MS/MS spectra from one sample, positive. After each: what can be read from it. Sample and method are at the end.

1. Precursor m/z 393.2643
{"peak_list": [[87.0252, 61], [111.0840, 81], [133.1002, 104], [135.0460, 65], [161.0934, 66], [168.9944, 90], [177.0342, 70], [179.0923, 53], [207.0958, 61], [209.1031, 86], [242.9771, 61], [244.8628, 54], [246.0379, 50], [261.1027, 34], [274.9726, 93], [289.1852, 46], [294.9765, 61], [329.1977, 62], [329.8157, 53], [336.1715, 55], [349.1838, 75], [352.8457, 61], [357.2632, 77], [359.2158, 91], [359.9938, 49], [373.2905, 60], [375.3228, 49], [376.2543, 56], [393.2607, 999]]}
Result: Peaks explained: 179.0923 C7H15O5+, 133.1002 C10H13+. Ion formula probably C23H37O5+. Eluted at 6.0 min.

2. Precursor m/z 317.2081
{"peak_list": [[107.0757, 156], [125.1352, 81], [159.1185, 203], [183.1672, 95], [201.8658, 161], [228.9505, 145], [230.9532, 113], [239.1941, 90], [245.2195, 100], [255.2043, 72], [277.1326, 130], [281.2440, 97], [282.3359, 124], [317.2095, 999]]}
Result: Ion formula C18H30NaO3+; adduct and structure open. Another ion of the same compound would help confirm this. Much of the strong signal is not assigned to this ion. Eluted at 6.0 min.

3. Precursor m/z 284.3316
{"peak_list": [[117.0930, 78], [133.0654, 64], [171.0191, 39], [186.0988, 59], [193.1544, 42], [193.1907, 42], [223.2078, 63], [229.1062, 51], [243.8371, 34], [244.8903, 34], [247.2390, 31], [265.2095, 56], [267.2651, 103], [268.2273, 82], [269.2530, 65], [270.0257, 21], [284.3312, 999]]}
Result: Ion formula probably C19H42N+. Eluted at 6.1 min.

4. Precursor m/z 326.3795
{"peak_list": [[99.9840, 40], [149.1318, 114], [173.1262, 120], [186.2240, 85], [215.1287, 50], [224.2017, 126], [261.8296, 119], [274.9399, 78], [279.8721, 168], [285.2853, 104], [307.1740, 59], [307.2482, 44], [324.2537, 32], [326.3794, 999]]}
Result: Ion formula probably C22H48N+. This scan alone may not settle the call. Eluted at 6.3 min.

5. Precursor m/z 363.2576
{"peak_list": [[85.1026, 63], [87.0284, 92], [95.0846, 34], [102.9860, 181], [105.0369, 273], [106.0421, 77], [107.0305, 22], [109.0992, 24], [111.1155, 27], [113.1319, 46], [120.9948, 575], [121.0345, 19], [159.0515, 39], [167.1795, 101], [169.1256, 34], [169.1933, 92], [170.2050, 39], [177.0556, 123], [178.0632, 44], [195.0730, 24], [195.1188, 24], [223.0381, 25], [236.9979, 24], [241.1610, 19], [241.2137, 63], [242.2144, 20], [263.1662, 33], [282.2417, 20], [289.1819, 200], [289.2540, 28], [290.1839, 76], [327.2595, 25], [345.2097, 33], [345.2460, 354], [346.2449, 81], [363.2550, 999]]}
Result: Ion C19H39O4S+, likely [M+H]+ of C19H38O4S; structure open. Eluted at 6.4 min.

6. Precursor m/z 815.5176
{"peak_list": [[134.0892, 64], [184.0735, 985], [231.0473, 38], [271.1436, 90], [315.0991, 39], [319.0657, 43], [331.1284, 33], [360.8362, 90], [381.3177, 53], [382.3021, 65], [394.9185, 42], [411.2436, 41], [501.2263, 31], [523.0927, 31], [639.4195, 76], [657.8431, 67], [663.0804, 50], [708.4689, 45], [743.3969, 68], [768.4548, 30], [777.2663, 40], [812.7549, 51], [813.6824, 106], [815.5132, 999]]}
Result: Tentatively the lipid PS 36:5;O (C42H72NO11P, [M+NH4]+). Eluted at 6.4 min.

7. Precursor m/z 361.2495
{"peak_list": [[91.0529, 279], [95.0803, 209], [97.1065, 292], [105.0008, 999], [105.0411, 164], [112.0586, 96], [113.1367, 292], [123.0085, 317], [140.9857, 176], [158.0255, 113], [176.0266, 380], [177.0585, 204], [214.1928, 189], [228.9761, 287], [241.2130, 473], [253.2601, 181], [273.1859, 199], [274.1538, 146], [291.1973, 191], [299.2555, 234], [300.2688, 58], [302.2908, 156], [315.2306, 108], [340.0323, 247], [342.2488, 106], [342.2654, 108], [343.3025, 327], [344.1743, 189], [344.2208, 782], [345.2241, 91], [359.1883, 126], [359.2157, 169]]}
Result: Fragments: 344.2208 C21H30NO3+, 273.1859 C18H25O2+. Ion formula probably C21H33N2O3+. Much of the strong signal is not assigned to this ion. Eluted at 6.5 min.

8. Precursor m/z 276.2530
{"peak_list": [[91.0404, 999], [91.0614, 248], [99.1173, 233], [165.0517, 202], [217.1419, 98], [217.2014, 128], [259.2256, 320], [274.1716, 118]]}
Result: Ion formula probably C15H34NO3+. This scan alone may not settle the call. Eluted at 6.7 min.

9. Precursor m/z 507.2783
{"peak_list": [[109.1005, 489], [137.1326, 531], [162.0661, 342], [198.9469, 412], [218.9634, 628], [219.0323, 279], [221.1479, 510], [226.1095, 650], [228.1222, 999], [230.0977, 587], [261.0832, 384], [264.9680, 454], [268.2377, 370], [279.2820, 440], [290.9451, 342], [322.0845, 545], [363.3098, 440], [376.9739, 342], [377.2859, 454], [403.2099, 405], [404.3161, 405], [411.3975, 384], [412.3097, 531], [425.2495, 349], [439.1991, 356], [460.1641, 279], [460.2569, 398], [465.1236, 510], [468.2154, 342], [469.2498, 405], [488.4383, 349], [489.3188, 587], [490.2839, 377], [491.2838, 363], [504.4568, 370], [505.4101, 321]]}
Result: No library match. No confident formula. Low-mass fragments fit 137.1326 C10H17+, 109.1005 C8H13+. Eluted at 6.8 min.

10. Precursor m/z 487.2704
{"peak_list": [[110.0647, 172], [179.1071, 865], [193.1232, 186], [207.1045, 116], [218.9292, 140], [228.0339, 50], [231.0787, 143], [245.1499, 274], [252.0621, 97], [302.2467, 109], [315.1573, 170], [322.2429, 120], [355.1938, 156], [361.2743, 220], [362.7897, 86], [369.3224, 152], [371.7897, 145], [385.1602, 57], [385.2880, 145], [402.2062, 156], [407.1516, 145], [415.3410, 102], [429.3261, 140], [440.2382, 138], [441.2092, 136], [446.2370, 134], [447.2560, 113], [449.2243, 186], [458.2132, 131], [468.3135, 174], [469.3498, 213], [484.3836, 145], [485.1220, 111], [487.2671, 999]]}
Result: Ion formula probably C28H39O7+. Eluted at 6.9 min.

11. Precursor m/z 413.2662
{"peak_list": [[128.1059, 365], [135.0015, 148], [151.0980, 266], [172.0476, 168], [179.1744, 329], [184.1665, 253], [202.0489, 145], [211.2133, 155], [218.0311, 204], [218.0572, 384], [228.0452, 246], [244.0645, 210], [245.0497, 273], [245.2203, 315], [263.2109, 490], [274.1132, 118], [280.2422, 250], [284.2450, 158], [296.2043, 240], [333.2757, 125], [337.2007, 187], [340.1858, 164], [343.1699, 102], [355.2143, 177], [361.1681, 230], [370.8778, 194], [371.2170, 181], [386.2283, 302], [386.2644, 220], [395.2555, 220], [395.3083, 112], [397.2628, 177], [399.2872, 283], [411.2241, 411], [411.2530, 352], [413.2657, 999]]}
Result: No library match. No confident formula. Neutral losses: H2O to 395.2555, C3H6 to 371.2170. Eluted at 6.9 min.

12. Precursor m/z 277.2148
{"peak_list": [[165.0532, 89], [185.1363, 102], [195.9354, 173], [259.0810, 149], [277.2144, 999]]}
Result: Ion formula C16H30NaO2+; adduct and structure open. Another ion of the same compound would help confirm this. Eluted at 7.1 min.

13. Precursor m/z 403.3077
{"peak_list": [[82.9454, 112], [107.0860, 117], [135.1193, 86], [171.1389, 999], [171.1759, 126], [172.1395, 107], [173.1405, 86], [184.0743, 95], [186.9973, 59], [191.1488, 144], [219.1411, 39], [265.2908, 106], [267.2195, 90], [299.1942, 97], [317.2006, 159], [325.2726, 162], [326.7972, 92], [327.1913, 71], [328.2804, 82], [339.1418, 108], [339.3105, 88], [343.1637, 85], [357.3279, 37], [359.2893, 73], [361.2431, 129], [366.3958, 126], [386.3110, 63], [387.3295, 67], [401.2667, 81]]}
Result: Tentatively Triethylene glycol bis(2-ethylhexanoate), CCCCC(CC)C(=O)OCCOCCOCCOC(=O)C(CC)CCCC or a related isomer (C22H42O6, [M+H]+). This scan alone may not settle the call. Eluted at 7.2 min.
Structure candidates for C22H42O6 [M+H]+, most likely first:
  Triethylene glycol bis(2-ethylhexanoate), CCCCC(CC)C(=O)OCCOCCOCCOC(=O)C(CC)CCCC (11%)
  2-[2-[2-(2-ethylhexanoyloxy)ethoxy]ethoxy]ethyl octanoate, CCCCCCCC(=O)OCCOCCOCCOC(=O)C(CC)CCCC (3%)
  other (86%)

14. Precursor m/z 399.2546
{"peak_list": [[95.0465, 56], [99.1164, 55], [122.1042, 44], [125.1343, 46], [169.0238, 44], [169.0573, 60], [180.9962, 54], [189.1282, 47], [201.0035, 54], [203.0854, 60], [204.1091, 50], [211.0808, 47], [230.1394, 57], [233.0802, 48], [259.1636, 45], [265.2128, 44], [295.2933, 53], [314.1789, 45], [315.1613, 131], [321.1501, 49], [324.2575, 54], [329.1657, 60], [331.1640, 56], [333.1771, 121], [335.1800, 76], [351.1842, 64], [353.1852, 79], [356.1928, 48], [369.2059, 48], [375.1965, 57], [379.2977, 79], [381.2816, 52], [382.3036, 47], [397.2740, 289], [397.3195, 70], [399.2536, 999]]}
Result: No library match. No confident formula. Low-mass fragments fit 169.0238 C6H5N2O4+, 99.1164 C7H15+. Eluted at 7.6 min.

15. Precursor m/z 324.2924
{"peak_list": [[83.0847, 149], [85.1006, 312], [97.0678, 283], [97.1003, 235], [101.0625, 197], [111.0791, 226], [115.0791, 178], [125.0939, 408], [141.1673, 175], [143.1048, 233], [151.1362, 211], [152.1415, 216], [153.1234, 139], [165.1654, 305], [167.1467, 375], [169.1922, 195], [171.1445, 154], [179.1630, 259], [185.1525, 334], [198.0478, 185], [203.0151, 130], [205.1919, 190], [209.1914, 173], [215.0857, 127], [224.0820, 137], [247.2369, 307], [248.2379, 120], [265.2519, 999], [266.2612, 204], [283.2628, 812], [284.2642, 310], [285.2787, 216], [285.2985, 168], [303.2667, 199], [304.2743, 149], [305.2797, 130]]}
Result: Ion formula probably C20H38NO2+. The call may need more than this one scan. Much of the strong signal is not assigned to this ion. Eluted at 7.7 min.

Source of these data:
Organism: Homo sapiens
Acquired on: maXis
Study design: Saliva from children with severe dental caries and caries-free children was profiled by untargeted LC-MS/MS to check whether small-molecule profiles differ with oral health status. The results were compared with biosynthetic gene clusters predicted from oral metagenomes.
Preparation in this study: Saliva extracted with methanol-water (4:1); reverse-phase C18 LC-MS/MS, positive electrospray ionisation, maXis QTOF; features processed with MZmine2 and GNPS.
This injection: extract: methanol-water (4:1); material: saliva; method: C18 reverse phase, ESI positive, maXis; clinical group: severe dental caries; dentition stage: Mixed
Title: Children Saliva
MassIVE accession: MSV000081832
